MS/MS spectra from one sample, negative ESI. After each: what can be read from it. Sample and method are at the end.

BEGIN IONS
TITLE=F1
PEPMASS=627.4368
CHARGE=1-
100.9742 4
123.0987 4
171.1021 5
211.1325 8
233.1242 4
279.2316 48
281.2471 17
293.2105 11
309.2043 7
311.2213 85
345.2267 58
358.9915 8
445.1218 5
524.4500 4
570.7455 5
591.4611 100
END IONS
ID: Precursor loses HCl to 591.4611. Eluted at 3.0 min. Collision energy 35.

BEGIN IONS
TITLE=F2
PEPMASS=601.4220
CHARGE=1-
82.0223 3
171.1014 6 C9H15O3-
211.1326 7 C12H19O3-
253.2159 48 C16H29O2-
255.2317 4 C16H31O2-
260.8721 3
273.7550 3
293.2112 8 C18H29O3-
311.2213 100 C18H31O4-
317.1685 4
329.2331 4
565.4452 90 C34H61O6- (loss of HCl)
END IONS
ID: Ion formula probably C34H62ClO6-. (p = 0.54). Eluted at 3.0 min. Collision energy 35.

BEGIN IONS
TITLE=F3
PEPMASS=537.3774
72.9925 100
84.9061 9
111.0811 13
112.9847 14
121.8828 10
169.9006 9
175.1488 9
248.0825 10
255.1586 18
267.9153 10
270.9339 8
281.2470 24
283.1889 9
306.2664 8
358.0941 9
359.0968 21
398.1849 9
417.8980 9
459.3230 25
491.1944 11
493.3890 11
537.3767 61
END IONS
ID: Precursor loses CO2 to 493.3890. Eluted at 3.0 min. Collision energy 35.

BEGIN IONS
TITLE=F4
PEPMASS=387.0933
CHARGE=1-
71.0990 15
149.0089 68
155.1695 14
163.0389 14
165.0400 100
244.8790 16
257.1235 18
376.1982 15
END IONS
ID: Ranked ion formulas (unconfirmed): C13H23O11S- (score 0.14, explains 63%). Eluted at 3.0 min. Collision energy 35.

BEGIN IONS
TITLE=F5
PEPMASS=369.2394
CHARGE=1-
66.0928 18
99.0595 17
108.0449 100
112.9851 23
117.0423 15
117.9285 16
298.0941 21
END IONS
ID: Ranked ion formulas (unconfirmed): C19H33N2O5- (score 0.09, explains 39%). Eluted at 3.1 min. Collision energy 35.

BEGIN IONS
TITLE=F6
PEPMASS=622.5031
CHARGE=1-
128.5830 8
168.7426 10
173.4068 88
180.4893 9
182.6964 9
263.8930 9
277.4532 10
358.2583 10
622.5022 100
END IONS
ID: Ion formula probably C37H68NO6-. A better scan would help confirm this. Eluted at 3.1 min. Collision energy 35.

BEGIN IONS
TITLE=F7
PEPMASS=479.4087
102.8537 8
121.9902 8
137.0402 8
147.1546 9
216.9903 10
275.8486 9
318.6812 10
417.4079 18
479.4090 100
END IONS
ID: Ion formula probably C30H55O4-. A better scan would help confirm this. Eluted at 3.1 min. Collision energy 35.

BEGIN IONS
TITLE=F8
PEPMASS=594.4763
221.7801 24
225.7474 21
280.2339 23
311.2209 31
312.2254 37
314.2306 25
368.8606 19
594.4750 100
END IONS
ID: Ion formula probably C36H65O6-. The selected precursor is its M+1 isotope peak. Eluted at 3.1 min. Collision energy 35.

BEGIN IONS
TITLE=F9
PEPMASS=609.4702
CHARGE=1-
100.8609 4
101.9283 5
112.9850 6
171.1013 7 C9H15O3-
180.9047 4
187.9275 4
197.1176 8 C11H17O3-
201.1125 8 C10H17O4-
256.3199 5
281.2471 48 C18H33O2-
283.2389 5
291.1955 7 C18H27O3-
291.3096 4
309.2052 5 C18H29O4-
311.3585 5
327.2161 100 C18H31O5-
345.2270 5 C18H33O6-
404.6928 5
458.9107 5
461.8560 4
512.9442 4
609.4716 68 C36H65O7- precursor
END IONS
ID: Ion formula probably C36H65O7-. (p = 0.81). Eluted at 3.1 min. Collision energy 35.

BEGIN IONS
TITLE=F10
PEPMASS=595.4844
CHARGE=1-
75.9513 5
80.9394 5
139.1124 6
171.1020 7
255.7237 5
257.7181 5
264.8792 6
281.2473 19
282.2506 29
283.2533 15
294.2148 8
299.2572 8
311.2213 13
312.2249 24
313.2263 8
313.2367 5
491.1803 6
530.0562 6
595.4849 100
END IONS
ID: Ion formula probably C36H65O6-. The selected precursor is its M+2 isotope peak. Eluted at 3.1 min. Collision energy 35.

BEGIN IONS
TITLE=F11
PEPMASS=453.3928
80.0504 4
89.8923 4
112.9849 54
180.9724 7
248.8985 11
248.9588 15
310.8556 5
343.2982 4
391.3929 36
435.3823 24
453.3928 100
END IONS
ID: C28H53O4-; most likely C28H54O4 as [M-H]-. No structure assigned. The spectrum may be mixed. Eluted at 3.2 min. Collision energy 35.

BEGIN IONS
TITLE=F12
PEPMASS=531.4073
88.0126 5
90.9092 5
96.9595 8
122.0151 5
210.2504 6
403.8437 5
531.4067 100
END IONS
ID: Ion formula probably C30H59O5S-. A better scan would help confirm this. Eluted at 3.2 min. Collision energy 35.

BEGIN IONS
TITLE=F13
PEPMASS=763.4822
99.9724 4
103.8854 6
103.8901 4
112.9848 26 C2H2NaO4-
114.8665 5
166.9162 6
192.1206 6
195.1981 6
200.1916 6
234.0812 7
243.7991 8
245.8548 6
303.0562 7
321.0017 6
486.2586 8 C24H37N3NaO6-
627.5179 100
701.5354 10
703.5329 10
717.5687 71
END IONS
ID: Ion formula probably C38H68N4NaO10-. This ion alone may not settle the call. (p = 0.59) The spectrum may be mixed. Eluted at 3.3 min. Collision energy 35.

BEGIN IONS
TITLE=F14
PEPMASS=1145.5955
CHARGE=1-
121.9748 21
126.0296 21 C4H4N3O2-
173.0362 29
179.8292 31
194.7825 36
216.1231 65
229.0279 30
361.0951 32
368.7794 30
482.0239 33
752.6264 34
789.4566 34
928.5153 47
956.5400 100
END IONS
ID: C54H90ClN6O18-; most likely C54H90N6O18 as [M+Cl]-. No structure assigned. A better scan would help confirm this. (p = 0.90). Eluted at 3.3 min. Collision energy 35.
Candidates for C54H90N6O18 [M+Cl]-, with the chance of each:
- valinomycin, CC1OC(=O)C(C(C)C)N=C(O)C(C(C)C)OC(=O)C(C(C)C)N=C(O)C(C)OC(=O)C(C(C)C)N=C(O)C(C(C)C)OC(=O)C(C(C)C)N=C(O)C(C)OC(=O)C(C(C)C)N=C(O)C(C(C)C)OC(=O)C(C(C)C)N=C1O: 31%
- CC1NC(=O)C(C(C)C)OC(=O)C(C(C)C)NC(=O)C(C(C)C)OC(=O)C(C)NC(=O)C(C(C)C)OC(=O)C(C(C)C)NC(=O)C(C(C)C)OC(=O)C(C)NC(=O)C(C(C)C)OC(=O)C(C(C)C)NC(=O)C(C(C)C)OC1=O (in silico): 8%
- CC1OC(=O)C(C(C)C)NC(=O)C(C(C)C)NC(=O)C(C(C)C)OC(=O)C(C)OC(=O)C(C(C)C)NC(=O)C(C(C)C)OC(=O)C(C(C)C)NC(=O)C(C)OC(=O)C(C(C)C)NC(=O)C(C(C)C)OC(=O)C(C(C)C)NC1=O: 7%
- not listed: 54%

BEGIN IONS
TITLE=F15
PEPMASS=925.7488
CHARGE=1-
119.8858 15
131.1354 17
190.1087 24
190.1334 22
208.1877 26
281.2470 92 C18H33O2-
296.7692 24
311.2212 95 C18H31O4-
322.2961 25
325.0902 28 C15H17O8-
443.8325 25
477.3927 37 C30H53O4-
593.4765 100 C36H65O6-
692.0971 27
END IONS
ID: C58H101O8-; most likely C57H100O6 as [M+HCOO]-. No structure assigned. (p = 0.74). Eluted at 3.3 min. Collision energy 35.

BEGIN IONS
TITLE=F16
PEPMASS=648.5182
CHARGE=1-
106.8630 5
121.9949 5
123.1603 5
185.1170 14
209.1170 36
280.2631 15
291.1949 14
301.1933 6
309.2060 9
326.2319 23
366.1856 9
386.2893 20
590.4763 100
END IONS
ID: Ranked ion formulas (unconfirmed): C39H70NO6- (score 0.82, explains 81%). Under C39H70NO6-: fragment formulas: 590.4763 C36H64NO5-, 386.2893 C21H40NO5-, 326.2319 C18H32NO4-, 309.2060 C18H29O4-, 301.1933 C23H25-, 291.1949 C18H27O3-, 280.2631 C18H34NO-, 209.1170 C12H17O3-, 185.1170 C10H17O3-. The spectrum may be mixed. Eluted at 3.4 min. Collision energy 35.

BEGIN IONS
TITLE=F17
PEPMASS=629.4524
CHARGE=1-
97.8815 2
163.8085 2
171.1017 3
171.9138 2
199.0648 2
211.1328 7 C12H19O3-
239.8135 2
262.1912 2
281.2472 43 C18H33O2-
293.2108 6 C18H29O3-
311.2213 77 C18H31O4-
329.2311 4 C18H33O5-
491.0302 2
569.3146 2
583.0190 3
593.4760 100 C36H65O6- (loss of HCl)
594.4720 2
END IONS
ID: Ion formula probably C36H66ClO6-. (p = 0.64). Eluted at 3.4 min. Collision energy 35.

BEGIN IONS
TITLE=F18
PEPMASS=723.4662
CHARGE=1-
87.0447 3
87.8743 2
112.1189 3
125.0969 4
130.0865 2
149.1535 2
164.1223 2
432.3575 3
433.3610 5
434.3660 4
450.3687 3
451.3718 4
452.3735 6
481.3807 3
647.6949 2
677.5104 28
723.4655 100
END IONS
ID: Ion formula probably C40H67O11-. A better scan would help confirm this. Eluted at 3.4 min. Collision energy 35.

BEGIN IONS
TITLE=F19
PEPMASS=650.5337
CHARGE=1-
185.1173 2 C10H17O3-
209.1172 5 C12H17O3-
247.2050 1
280.2633 3 C18H34NO-
291.1950 4 C18H27O3-
309.2059 1 C18H29O4-
326.2320 6 C18H32NO4-
386.2895 5 C21H40NO5-
590.4771 17 C36H64NO5- (loss of C3H8O)
650.5342 100 C39H72NO6- precursor
END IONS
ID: Ion formula probably C39H72NO6-. (p = 0.54). Eluted at 3.5 min. Collision energy 35.

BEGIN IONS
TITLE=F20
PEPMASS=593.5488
129.0913 1
139.1124 1
171.1019 6 C9H15O3-
181.1224 2
183.1383 1
193.1225 1
197.1174 3
199.1329 3
211.1330 9 C12H19O3-
275.2006 1
279.2320 2
281.2473 57 C18H33O2-
283.2631 3
293.2110 11 C18H29O3-
295.2263 2
309.2787 5 C20H37O2-
311.2214 100 C18H31O4-
313.2371 2
329.2319 5
END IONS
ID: C38H73O4-; most likely C38H74O4 as [M-H]-. No structure assigned. Likely class: Fatty Acyls. A better scan would help confirm this. (p = 0.85) The spectrum may be mixed. Eluted at 3.5 min. Collision energy 35.
Candidates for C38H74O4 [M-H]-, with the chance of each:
- 15-octadecanoyloxyicosanoic acid, CCCCCCCCCCCCCCCCCC(=O)OC(CCCCC)CCCCCCCCCCCCCC(=O)O: 7%
- 13-octadecanoyloxyicosanoic acid, CCCCCCCCCCCCCCCCCC(=O)OC(CCCCCCC)CCCCCCCCCCCC(=O)O: 5%
- 14-octadecanoyloxyicosanoic acid, CCCCCCCCCCCCCCCCCC(=O)OC(CCCCCC)CCCCCCCCCCCCC(=O)O: 5%
- 9-octadecanoyloxyicosanoic acid, CCCCCCCCCCCCCCCCCC(=O)OC(CCCCCCCCCCC)CCCCCCCC(=O)O: 4%
- 7-octadecanoyloxyicosanoic acid, CCCCCCCCCCCCCCCCCC(=O)OC(CCCCCCCCCCCCC)CCCCCC(=O)O: 4%
- not listed: 75%

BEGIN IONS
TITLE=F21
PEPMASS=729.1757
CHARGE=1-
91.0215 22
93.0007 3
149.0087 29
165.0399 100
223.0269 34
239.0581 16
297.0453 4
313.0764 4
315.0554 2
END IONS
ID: No annotation. Eluted at 3.5 min. Collision energy 35.

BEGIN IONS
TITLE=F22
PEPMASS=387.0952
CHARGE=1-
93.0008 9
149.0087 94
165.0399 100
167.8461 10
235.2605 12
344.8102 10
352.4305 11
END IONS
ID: Ranked ion formulas (unconfirmed): C13H23O11S- (score 0.43, explains 64%); C16H19O11- (score 0.14, explains 55%). Eluted at 3.5 min. Collision energy 35.

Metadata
MS platform: Obitrap ID-X Tribrid
Run type: pooled QC
Method: HILIC, negative ESI, metabolomics
Sample: material: Bone
Project: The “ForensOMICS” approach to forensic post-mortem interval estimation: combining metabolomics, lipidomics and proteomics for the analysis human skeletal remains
